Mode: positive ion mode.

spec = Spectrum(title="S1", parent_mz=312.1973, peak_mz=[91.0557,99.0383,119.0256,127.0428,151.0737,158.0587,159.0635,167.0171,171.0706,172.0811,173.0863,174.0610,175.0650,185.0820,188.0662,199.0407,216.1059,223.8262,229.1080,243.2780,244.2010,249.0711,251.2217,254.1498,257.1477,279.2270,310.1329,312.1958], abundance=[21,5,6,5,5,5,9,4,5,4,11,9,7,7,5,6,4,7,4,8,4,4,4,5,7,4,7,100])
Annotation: Tentative composition C20H26NO2+. This scan alone may not settle the call. Retention time: 5.3 min.

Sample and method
Species: Homo sapiens
Acquired on: maXis impact HD
Method: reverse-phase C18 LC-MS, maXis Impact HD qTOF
Extract: 90% ethanol-water
Material: stool (fecal swab)
Title: American Gut Phase 1 - Metabolomics
Keywords: human, stool, fecal, metabolome
Repository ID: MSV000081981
